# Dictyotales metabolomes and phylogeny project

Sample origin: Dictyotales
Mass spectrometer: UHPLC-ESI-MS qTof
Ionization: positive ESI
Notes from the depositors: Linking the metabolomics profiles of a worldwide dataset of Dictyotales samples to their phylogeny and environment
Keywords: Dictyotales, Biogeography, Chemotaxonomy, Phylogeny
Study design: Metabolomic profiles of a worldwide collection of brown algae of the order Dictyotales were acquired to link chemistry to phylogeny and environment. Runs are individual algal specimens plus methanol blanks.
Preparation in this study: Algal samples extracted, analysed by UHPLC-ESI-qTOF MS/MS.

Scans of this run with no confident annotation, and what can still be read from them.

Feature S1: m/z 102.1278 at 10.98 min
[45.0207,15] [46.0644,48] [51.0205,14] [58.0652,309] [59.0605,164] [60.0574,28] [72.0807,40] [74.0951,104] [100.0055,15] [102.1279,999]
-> Tentatively Triethylamine, CCN(CC)CC (C6H15N, [M+H]+). Class: Organonitrogen compounds. This scan alone may not settle the call. Confidence 0.61.
Peaks: m/z 46.0644 C2H8N+ (loss of C4H8); m/z 58.0652 C3H8N+ (loss of C3H8); m/z 72.0807 C4H10N+ (loss of C2H6); m/z 102.1279 precursor
Possible structures for C6H15N [M+H]+ (probability): Triethylamine, CCN(CC)CC: 0.61; not listed: 0.39

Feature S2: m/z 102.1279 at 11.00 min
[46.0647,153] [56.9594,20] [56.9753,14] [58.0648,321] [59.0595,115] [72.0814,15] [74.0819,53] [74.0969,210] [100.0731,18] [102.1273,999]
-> [M+H]+ of C6H15N, probably Triethylamine, CCN(CC)CC. Class: Organonitrogen compounds. Confidence 0.82.
Peaks: m/z 46.0647 C2H8N+ (loss of C4H8); m/z 58.0648 C3H8N+ (loss of C3H8); m/z 72.0814 C4H10N+ (loss of C2H6); m/z 74.0969 C4H12N+ (loss of C2H4); m/z 102.1273 precursor
Possible structures for C6H15N [M+H]+ (probability): Triethylamine, CCN(CC)CC: 0.82; not listed: 0.18

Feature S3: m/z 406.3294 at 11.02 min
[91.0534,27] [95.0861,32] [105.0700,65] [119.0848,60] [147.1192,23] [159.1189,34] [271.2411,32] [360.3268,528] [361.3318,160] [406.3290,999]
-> The ion is C23H45NNaO3+. Another ion of the same compound would help confirm this.

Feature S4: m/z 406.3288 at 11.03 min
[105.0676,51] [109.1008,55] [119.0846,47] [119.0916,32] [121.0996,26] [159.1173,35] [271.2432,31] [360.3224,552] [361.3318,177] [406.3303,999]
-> Ion formula probably C25H44NO3+. This scan alone may not settle the call.

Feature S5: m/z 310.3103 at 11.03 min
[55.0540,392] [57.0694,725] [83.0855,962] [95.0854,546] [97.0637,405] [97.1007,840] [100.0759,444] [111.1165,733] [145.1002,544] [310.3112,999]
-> Tentatively the lipid FA 20:1 amide (C20H39NO, [M+H]+). Confidence 0.55.
Peaks: m/z 55.0540 C4H7+; m/z 57.0694 C4H9+; m/z 83.0855 C6H11+; m/z 95.0854 C7H11+; m/z 97.1007 C7H13+; m/z 100.0759 C5H10NO+; m/z 111.1165 C8H15+; m/z 310.3112 precursor

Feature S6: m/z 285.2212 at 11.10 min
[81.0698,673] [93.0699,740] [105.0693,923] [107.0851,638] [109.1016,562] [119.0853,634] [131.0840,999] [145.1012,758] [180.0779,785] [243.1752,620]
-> Losses from the precursor: C3H6 to 243.1752. Fragments with one fitting formula: 145.1012 C11H13+, 119.0853 C9H11+, 109.1016 C8H13+, 107.0851 C8H11+, 105.0693 C8H9+, 93.0699 C7H9+, 81.0698 C6H9+. No confident formula. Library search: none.

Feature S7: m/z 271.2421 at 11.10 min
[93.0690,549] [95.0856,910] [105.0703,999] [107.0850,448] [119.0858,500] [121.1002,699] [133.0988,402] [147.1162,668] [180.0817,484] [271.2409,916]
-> Fragments with one fitting formula: 147.1162 C11H15+, 119.0858 C9H11+, 107.0850 C8H11+, 105.0703 C8H9+, 95.0856 C7H11+, 93.0690 C7H9+. No confident formula. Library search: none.

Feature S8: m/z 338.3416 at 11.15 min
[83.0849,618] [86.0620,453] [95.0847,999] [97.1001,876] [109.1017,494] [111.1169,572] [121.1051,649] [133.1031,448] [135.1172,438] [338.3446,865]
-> Fragments with one fitting formula: 135.1172 C10H15+, 111.1169 C8H15+, 109.1017 C8H13+, 95.0847 C7H11+, 83.0849 C6H11+. No confident formula. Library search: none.

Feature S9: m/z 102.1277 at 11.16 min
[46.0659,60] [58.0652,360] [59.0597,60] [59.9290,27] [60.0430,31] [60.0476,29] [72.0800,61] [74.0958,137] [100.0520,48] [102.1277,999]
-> Tentatively Triethylamine, CCN(CC)CC (C6H15N, [M+H]+). Class: Organonitrogen compounds. This scan alone may not settle the call. Confidence 0.61.
Peaks: m/z 46.0659 C2H8N+ (loss of C4H8); m/z 58.0652 C3H8N+ (loss of C3H8); m/z 72.0800 C4H10N+ (loss of C2H6); m/z 74.0958 C4H12N+ (loss of C2H4); m/z 102.1277 precursor
Possible structures for C6H15N [M+H]+ (probability): Triethylamine, CCN(CC)CC: 0.61; not listed: 0.39

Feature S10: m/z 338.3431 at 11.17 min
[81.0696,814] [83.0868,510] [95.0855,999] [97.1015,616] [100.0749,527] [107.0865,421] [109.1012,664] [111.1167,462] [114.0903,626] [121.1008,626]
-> Tentatively the lipid FA 22:1 amide (C22H43NO, [M+H]+). This scan alone may not settle the call. Confidence 0.55.
Peaks: m/z 81.0696 C6H9+; m/z 95.0855 C7H11+; m/z 97.1015 C7H13+; m/z 100.0749 C5H10NO+; m/z 109.1012 C8H13+; m/z 111.1167 C8H15+; m/z 121.1008 C9H13+

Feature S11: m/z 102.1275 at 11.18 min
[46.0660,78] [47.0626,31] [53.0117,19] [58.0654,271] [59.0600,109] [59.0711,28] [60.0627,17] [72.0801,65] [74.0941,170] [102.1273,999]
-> Tentatively Triethylamine, CCN(CC)CC (C6H15N, [M+H]+). Class: Organonitrogen compounds. This scan alone may not settle the call. Confidence 0.61.
Peaks: m/z 46.0660 C2H8N+ (loss of C4H8); m/z 58.0654 C3H8N+ (loss of C3H8); m/z 72.0801 C4H10N+ (loss of C2H6); m/z 102.1273 precursor
Possible structures for C6H15N [M+H]+ (probability): Triethylamine, CCN(CC)CC: 0.61; not listed: 0.39

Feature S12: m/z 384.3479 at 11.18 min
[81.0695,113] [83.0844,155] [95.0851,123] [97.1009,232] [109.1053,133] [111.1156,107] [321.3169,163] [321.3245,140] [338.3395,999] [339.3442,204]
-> The ion is C23H46NO3+. This scan alone may not settle the call.

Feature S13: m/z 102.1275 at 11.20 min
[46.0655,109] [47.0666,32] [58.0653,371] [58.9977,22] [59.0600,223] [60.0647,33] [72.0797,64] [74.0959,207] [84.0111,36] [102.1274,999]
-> Tentatively Triethylamine, CCN(CC)CC (C6H15N, [M+H]+). Class: Organonitrogen compounds. This scan alone may not settle the call. Confidence 0.61.
Peaks: m/z 46.0655 C2H8N+ (loss of C4H8); m/z 58.0653 C3H8N+ (loss of C3H8); m/z 74.0959 C4H12N+ (loss of C2H4); m/z 102.1274 precursor
Possible structures for C6H15N [M+H]+ (probability): Triethylamine, CCN(CC)CC: 0.61; not listed: 0.39

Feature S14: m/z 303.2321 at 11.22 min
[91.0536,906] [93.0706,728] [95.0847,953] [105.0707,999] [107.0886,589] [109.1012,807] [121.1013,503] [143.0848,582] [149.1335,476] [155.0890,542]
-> The ion is C20H31O2+.

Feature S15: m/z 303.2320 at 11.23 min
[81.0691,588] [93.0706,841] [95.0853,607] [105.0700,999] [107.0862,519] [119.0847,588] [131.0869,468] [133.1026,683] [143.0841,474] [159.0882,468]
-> The ion is C20H31O2+.

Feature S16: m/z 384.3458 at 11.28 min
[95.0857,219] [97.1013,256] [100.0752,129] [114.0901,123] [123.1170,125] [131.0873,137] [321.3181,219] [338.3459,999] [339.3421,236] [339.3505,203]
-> The ion is C23H46NO3+.

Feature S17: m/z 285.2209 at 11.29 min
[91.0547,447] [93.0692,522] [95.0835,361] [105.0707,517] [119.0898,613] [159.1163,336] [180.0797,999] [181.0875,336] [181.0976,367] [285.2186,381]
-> The ion is C20H29O+. Much of the strong signal is not assigned to this ion.

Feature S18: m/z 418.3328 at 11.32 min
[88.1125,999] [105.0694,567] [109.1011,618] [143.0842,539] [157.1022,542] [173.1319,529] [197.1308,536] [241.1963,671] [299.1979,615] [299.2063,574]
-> The ion is C26H44NO3+. This scan alone may not settle the call.

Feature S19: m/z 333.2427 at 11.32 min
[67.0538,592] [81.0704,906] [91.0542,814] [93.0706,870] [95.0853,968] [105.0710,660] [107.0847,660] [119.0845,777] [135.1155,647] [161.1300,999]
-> The ion is C21H33O3+.

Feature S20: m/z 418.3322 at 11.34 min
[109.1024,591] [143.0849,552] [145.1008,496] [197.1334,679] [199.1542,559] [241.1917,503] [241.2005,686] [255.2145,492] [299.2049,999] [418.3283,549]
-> Fragments with one fitting formula: 145.1008 C11H13+, 143.0849 C11H11+. No confident formula. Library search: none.

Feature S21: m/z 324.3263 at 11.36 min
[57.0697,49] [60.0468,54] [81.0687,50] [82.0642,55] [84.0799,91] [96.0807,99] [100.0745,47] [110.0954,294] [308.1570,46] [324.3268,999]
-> Ion formula probably C21H42NO+. This scan alone may not settle the call. Confidence 0.80.
Peaks: m/z 57.0697 C4H9+; m/z 82.0642 C5H8N+; m/z 84.0799 C5H10N+; m/z 96.0807 C6H10N+; m/z 110.0954 C7H12N+; m/z 324.3268 precursor

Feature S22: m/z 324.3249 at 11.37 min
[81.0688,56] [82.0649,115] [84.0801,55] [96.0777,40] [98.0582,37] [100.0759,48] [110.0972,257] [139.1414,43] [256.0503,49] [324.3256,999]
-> Ion formula probably C21H42NO+. Confidence 0.57.
Peaks: m/z 82.0649 C5H8N+; m/z 84.0801 C5H10N+; m/z 100.0759 C5H10NO+; m/z 110.0972 C7H12N+; m/z 324.3256 precursor

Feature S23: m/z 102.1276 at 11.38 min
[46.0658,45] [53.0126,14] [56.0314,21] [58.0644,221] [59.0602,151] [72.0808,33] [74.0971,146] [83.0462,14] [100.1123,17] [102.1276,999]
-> [M+H]+ of C6H15N, probably Triethylamine, CCN(CC)CC. Class: Organonitrogen compounds. Confidence 0.81.
Peaks: m/z 46.0658 C2H8N+ (loss of C4H8); m/z 58.0644 C3H8N+ (loss of C3H8); m/z 72.0808 C4H10N+ (loss of C2H6); m/z 74.0971 C4H12N+ (loss of C2H4); m/z 102.1276 precursor
Possible structures for C6H15N [M+H]+ (probability): Triethylamine, CCN(CC)CC: 0.81; not listed: 0.19

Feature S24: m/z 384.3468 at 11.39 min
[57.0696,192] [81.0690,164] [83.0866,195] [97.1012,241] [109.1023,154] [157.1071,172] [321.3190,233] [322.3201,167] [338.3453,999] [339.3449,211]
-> Ion C23H46NO3+, likely [M+H]+ of C23H45NO3; structure open.

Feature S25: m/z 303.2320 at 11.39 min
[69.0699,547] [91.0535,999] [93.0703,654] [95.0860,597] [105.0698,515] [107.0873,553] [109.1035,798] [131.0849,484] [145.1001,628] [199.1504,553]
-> The ion is C20H31O2+.

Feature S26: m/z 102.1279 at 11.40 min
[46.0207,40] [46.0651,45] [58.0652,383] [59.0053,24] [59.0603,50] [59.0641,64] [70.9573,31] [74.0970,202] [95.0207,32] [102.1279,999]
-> Ion formula probably C6H16N+. The call may need more than this one scan. Confidence 0.54.
Peaks: m/z 46.0651 C2H8N+ (loss of C4H8); m/z 58.0652 C3H8N+ (loss of C3H8); m/z 74.0970 C4H12N+ (loss of C2H4); m/z 102.1279 precursor
Possible structures for C6H15N [M+H]+ (probability): Triethylamine, CCN(CC)CC: 0.18; hexylamine, CCCCCCN: 0.12; not listed: 0.70

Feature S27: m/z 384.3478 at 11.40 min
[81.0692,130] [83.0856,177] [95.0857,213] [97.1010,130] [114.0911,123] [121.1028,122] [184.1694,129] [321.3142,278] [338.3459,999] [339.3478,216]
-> The ion is C23H46NO3+.

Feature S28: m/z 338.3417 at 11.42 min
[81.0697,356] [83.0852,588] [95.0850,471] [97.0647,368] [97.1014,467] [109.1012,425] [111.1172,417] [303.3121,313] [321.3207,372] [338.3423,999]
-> Probably FA 22:1 amide, C22H43NO, as [M+H]+. Confidence 0.77.
Peaks: m/z 81.0697 C6H9+; m/z 83.0852 C6H11+; m/z 95.0850 C7H11+; m/z 97.0647 C6H9O+; m/z 97.1014 C7H13+; m/z 109.1012 C8H13+; m/z 111.1172 C8H15+; m/z 338.3423 precursor

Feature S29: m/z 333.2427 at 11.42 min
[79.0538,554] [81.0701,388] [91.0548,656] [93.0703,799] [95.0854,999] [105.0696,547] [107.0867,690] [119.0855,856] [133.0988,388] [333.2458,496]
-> Fragments with one fitting formula: 119.0855 C9H11+, 105.0696 C8H9+, 95.0854 C7H11+, 93.0703 C7H9+, 91.0548 C7H7+, 81.0701 C6H9+, 79.0538 C6H7+. Often a marker: 91.0548 (benzyl or tropylium); isomers are possible. No confident formula. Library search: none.

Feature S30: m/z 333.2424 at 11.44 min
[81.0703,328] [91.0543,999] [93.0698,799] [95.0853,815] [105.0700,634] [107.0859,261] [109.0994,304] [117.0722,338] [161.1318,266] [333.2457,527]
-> Fragments with one fitting formula: 161.1318 C12H17+, 107.0859 C8H11+, 105.0700 C8H9+, 95.0853 C7H11+, 93.0698 C7H9+, 91.0543 C7H7+, 81.0703 C6H9+. Often a marker: 91.0543 (benzyl or tropylium); isomers are possible. No confident formula. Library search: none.

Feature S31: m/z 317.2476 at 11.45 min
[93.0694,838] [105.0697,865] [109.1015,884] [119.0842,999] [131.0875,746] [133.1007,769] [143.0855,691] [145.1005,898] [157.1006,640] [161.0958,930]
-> Ion C21H33O2+, likely [M+H]+ of C21H32O2; structure open. Confidence 0.84.
Peaks: m/z 93.0694 C7H9+; m/z 105.0697 C8H9+; m/z 109.1015 C8H13+; m/z 133.1007 C10H13+; m/z 143.0855 C11H11+; m/z 145.1005 C11H13+; m/z 157.1006 C12H13+; m/z 161.0958 C11H13O+

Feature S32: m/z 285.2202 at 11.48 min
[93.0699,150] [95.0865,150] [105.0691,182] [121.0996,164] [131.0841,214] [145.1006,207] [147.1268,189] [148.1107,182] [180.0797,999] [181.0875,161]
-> The ion is C20H29O+. Much of the strong signal is not assigned to this ion.

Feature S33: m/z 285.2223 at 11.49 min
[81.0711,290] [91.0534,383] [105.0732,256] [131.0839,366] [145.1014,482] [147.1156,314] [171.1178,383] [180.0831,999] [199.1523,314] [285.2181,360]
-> The ion is C20H29O+. This scan alone may not settle the call. Much of the strong signal is not assigned to this ion.

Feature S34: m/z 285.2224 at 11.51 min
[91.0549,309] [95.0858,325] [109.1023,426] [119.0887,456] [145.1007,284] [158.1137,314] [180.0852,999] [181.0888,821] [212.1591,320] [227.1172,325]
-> The ion is C20H29O+. This scan alone may not settle the call. Much of the strong signal is not assigned to this ion.
